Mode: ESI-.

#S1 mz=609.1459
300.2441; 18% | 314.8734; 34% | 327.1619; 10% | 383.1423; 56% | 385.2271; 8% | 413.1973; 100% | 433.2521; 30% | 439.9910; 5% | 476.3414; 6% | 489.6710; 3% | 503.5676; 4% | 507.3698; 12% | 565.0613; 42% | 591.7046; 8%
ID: Ion formula C27H29O16-; adduct and structure open. Much of the strong signal is not assigned to this ion. RT = 2707 s Collision energy 35.

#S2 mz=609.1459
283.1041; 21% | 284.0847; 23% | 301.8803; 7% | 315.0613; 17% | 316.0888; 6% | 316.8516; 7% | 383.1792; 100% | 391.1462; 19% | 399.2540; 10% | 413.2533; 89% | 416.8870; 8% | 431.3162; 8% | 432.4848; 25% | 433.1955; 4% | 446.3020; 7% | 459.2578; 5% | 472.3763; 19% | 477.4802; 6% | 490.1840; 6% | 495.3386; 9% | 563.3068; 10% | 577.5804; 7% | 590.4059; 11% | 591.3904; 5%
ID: Best ion formula, uncertain: C27H29O16-. Much of the strong signal is not assigned to this ion. RT = 2706 s Collision energy 35.

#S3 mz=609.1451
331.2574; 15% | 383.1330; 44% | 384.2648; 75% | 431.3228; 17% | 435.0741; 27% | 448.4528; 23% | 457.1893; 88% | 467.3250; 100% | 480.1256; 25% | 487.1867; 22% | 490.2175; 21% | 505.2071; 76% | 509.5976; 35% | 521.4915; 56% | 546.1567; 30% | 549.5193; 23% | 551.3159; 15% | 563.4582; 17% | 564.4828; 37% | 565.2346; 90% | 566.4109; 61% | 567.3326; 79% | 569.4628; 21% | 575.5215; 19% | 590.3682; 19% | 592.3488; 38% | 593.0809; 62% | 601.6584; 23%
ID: Best ion formula, uncertain: C27H29O16-. Much of the strong signal is not assigned to this ion. RT = 2721 s Collision energy 35.

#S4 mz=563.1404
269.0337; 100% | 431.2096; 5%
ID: Ion formula C26H27O14-; adduct and structure open. This scan alone may not settle the call. Much of the strong signal is not assigned to this ion. RT = 2712 s Collision energy 35.

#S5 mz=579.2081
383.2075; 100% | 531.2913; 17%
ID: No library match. Candidate ion formulas, none certain: C28H35O13-, score 0.58. If right, neutral C28H36O13, [M-H]-. RT = 2714 s Collision energy 35.

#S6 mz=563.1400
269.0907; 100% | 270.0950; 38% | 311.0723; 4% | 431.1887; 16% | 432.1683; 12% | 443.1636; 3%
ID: Ion formula C26H27O14-; adduct and structure open. This scan alone may not settle the call. Much of the strong signal is not assigned to this ion. RT = 2719 s Collision energy 35.

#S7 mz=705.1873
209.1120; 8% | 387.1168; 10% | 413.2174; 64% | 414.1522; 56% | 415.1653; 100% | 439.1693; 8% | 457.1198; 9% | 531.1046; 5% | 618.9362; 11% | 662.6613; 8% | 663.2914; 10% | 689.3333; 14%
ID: Best ion formula, uncertain: C29H37O20-. Another ion of the same compound would help confirm this. RT = 2699 s Collision energy 35.

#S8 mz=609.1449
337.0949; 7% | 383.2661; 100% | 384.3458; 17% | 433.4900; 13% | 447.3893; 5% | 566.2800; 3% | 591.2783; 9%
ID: Best ion formula, uncertain: C27H29O16-. This scan alone may not settle the call. Much of the strong signal is not assigned to this ion. RT = 2718 s Collision energy 35.

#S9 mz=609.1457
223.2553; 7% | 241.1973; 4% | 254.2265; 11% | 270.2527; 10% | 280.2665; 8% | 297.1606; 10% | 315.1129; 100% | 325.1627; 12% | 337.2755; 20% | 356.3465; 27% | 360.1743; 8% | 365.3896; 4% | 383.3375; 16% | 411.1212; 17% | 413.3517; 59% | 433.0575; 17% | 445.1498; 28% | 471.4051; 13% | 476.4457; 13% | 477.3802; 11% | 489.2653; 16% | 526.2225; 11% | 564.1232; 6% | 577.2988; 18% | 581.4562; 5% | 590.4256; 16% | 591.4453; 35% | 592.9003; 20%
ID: Best ion formula, uncertain: C27H29O16-. This scan alone may not settle the call. Much of the strong signal is not assigned to this ion. RT = 2709 s Collision energy 35.

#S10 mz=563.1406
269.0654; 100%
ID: Ion formula C26H27O14-; adduct and structure open. This scan alone may not settle the call. RT = 2709 s Collision energy 35.

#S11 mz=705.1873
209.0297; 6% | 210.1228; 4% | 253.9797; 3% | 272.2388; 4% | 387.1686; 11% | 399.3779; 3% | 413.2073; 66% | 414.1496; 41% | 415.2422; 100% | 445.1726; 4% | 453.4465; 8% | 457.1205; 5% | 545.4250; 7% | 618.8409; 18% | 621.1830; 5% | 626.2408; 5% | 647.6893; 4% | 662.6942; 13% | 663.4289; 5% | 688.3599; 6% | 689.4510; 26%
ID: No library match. Candidate ion formulas, none certain: C28H32F3N4O14-, score 0.66; C23H38N4O19P-, score 0.33. If right, neutral C28H33F3N4O14, [M-H]-. RT = 2695 s Collision energy 35.

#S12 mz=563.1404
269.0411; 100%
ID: Ion formula C26H27O14-; adduct and structure open. RT = 2710 s Collision energy 35.

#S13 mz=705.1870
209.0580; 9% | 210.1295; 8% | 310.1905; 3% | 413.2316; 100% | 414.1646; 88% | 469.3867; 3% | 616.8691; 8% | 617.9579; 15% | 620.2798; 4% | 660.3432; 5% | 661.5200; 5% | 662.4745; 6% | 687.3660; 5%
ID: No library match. Candidate ion formulas, none certain: C28H32F3N4O14-, score 0.98. If right, neutral C28H33F3N4O14, [M-H]-. RT = 2692 s Collision energy 35.

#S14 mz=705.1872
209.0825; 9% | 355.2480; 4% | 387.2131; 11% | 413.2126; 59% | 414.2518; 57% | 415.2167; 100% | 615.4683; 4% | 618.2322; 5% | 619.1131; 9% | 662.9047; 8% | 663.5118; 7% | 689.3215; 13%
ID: Best ion formula, uncertain: C29H37O20-. Another ion of the same compound would help confirm this. RT = 2696 s Collision energy 35.

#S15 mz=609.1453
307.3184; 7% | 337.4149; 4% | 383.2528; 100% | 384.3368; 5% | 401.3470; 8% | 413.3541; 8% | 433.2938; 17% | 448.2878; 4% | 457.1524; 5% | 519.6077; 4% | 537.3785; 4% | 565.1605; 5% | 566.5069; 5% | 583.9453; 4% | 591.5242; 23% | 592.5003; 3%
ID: Best ion formula, uncertain: C27H29O16-. Much of the strong signal is not assigned to this ion. RT = 2716 s Collision energy 35.

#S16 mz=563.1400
269.0889; 100% C9H17O9- | 270.0506; 43% | 311.1281; 3% | 431.1648; 15% | 432.1642; 13% | 443.1458; 4%
ID: Ion formula C26H27O14-; adduct and structure open. This scan alone may not settle the call. RT = 2723 s Collision energy 35.

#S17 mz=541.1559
159.9705; 5% | 203.1073; 100% C13H15O2-
ID: Best ion formula, uncertain: C24H29O14-. RT = 2684 s Collision energy 35.

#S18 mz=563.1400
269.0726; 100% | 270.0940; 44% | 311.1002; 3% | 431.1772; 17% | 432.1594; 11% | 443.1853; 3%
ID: Ion formula C26H27O14-; adduct and structure open. This scan alone may not settle the call. Much of the strong signal is not assigned to this ion. RT = 2718 s Collision energy 35.

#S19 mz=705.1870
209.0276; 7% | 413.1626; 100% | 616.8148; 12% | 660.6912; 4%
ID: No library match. Candidate ion formulas, none certain: C33H37O15S-, score 0.11. RT = 2692 s Collision energy 35.

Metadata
Listed for the study as a whole: Petroselinum crispum, blank sample
Mass spectrometer: LTQ-FT (Thermo Fisher Scientific)
Sample metadata: organism: Petroselinum crispum; treatment: cultivation shelf grown; cultivar: Paramount
Dataset: LC-MS analysis of parsley
